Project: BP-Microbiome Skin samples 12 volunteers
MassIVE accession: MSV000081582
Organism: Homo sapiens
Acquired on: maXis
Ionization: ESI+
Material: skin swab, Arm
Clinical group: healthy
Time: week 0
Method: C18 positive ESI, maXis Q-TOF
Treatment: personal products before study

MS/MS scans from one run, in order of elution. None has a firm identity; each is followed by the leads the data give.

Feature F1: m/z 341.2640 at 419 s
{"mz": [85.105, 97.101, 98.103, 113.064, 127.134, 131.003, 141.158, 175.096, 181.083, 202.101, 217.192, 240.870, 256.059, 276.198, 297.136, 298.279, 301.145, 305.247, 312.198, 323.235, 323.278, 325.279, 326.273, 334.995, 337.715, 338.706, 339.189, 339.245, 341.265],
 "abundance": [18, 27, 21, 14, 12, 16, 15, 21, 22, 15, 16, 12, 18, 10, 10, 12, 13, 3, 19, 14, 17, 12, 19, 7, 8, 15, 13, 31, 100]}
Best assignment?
Tentative composition C18H38NaO4+. This ion alone may not settle the call. Some main peaks are unassigned, so the spectrum may be mixed.

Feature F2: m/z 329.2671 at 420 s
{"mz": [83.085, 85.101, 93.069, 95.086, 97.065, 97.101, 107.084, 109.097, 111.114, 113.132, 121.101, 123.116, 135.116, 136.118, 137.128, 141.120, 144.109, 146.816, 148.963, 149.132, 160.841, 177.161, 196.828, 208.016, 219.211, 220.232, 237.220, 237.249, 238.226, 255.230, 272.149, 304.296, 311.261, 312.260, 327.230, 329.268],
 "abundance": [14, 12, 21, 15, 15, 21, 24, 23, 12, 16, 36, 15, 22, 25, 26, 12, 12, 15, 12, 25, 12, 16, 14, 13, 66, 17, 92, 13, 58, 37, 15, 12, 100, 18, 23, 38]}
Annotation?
Ion formula C19H37O4+; adduct and structure open. A better scan would help confirm this.

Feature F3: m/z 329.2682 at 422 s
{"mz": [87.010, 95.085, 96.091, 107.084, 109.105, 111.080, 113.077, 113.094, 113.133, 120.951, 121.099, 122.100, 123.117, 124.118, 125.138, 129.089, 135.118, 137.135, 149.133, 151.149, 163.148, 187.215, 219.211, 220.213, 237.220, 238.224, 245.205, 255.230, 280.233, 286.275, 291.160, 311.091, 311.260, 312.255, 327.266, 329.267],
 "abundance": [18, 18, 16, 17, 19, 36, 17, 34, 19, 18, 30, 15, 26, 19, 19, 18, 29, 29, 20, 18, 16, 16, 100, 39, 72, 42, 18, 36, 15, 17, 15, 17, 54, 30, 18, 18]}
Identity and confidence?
Probably MG 16:1, C19H36O4, as [M+H]+. Some main peaks are unassigned, so the spectrum may be mixed.

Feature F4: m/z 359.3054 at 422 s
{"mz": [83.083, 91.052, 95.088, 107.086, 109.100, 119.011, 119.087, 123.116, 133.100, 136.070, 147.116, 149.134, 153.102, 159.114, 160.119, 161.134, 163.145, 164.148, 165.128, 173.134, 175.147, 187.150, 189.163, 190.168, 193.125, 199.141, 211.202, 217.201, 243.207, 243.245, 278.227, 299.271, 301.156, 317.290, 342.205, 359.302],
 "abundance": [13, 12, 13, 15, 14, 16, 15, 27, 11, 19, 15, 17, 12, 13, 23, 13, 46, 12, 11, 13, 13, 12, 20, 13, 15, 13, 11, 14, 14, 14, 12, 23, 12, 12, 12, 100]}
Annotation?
Ion formula C23H39N2O+; adduct and structure open. A better scan would help confirm this. Some main peaks are unassigned, so the spectrum may be mixed.

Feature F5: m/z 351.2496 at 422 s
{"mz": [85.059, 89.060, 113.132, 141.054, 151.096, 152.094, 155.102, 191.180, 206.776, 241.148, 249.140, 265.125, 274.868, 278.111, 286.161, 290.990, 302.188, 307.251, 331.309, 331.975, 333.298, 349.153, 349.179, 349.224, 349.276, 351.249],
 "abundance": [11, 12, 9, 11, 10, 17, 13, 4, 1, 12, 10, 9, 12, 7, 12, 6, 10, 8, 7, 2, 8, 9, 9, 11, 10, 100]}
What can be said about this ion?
Ion formula C19H36NaO4+; adduct and structure open. This ion alone may not settle the call.

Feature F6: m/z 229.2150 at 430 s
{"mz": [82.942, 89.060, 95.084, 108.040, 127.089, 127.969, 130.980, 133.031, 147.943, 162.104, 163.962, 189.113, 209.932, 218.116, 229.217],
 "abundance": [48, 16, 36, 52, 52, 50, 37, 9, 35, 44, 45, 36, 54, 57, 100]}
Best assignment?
Ion formula C14H29O2+; adduct and structure open. A better scan would help confirm this. Some main peaks are unassigned, so the spectrum may be mixed.

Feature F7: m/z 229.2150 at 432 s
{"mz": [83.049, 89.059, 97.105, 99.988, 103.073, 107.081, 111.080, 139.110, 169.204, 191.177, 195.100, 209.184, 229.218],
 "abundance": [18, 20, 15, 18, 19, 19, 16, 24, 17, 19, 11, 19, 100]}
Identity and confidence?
Ion formula C14H29O2+; adduct and structure open. A better scan would help confirm this.

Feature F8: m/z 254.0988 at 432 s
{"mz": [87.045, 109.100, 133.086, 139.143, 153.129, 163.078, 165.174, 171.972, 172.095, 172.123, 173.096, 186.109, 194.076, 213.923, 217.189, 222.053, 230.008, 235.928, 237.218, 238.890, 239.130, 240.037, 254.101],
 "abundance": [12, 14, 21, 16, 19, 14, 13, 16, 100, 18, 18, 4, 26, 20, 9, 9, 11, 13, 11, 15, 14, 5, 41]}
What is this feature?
Tentative composition C10H17NNaO5+. A better scan would help confirm this.

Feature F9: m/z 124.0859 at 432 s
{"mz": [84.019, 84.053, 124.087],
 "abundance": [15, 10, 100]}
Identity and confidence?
Ion formula C6H10N3+; adduct and structure open. A better scan would help confirm this.

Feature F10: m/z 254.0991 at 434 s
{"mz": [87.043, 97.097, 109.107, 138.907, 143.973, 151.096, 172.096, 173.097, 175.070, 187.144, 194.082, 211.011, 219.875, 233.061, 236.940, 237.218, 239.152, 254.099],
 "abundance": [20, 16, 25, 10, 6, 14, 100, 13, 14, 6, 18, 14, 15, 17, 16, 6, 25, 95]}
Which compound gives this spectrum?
Tentative composition C10H17NNaO5+.

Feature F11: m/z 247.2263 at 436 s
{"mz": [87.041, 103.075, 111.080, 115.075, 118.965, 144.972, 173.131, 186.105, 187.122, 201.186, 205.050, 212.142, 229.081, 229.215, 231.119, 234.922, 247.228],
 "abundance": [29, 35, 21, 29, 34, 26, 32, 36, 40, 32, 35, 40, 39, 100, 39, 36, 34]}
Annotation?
Tentative composition C14H31O3+. A better scan would help confirm this. Some main peaks are unassigned, so the spectrum may be mixed.

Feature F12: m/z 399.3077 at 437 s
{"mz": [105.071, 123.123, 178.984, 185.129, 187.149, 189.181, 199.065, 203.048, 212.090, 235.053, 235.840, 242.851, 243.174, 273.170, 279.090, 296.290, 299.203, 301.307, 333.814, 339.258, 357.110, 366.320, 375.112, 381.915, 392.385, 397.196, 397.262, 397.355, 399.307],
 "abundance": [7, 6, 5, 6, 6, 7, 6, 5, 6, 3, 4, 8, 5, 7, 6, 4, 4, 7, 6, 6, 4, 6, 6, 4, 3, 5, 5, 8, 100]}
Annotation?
Ion formula C21H44NaO5+; adduct and structure open. This ion alone may not settle the call.

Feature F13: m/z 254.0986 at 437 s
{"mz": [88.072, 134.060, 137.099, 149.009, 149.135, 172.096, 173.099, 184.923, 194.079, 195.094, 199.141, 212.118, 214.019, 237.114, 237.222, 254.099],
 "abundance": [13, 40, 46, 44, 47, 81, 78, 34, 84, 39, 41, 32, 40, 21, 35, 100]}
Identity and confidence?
Tentative composition C10H17NNaO5+. A better scan would help confirm this.

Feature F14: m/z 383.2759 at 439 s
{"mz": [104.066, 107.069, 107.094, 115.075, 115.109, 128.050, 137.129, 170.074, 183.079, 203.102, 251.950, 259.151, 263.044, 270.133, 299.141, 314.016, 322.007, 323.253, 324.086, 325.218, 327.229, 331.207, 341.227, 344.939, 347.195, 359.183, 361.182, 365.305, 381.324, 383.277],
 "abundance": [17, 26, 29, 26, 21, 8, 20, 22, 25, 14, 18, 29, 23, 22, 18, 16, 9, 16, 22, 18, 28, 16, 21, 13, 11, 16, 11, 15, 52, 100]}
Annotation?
Losses from the precursor: C3H6 to 341.227, C2H4O2 to 323.253. Fragments with one fitting formula: 128.050 C9H6N+, 107.069 C4H11O3+.

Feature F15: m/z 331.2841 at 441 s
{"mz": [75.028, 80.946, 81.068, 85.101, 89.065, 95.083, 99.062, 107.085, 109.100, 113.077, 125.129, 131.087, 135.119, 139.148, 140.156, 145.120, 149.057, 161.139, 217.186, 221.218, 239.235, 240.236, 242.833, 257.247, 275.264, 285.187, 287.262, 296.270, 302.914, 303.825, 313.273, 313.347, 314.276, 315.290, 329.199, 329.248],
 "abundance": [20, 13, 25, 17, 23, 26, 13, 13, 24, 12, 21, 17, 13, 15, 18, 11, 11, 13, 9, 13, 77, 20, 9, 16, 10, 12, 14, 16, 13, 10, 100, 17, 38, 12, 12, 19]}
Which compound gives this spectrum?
Ion formula C19H39O4+; adduct and structure open.

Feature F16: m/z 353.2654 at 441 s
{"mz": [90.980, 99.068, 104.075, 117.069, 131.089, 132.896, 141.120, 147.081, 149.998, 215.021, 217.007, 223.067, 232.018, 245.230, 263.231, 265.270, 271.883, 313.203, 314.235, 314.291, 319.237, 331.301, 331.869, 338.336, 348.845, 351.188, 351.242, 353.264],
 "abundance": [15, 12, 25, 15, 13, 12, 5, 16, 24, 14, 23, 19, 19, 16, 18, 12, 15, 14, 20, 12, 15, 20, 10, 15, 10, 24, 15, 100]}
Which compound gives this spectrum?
Tentative composition C19H38NaO4+. This ion alone may not settle the call. Some main peaks are unassigned, so the spectrum may be mixed.
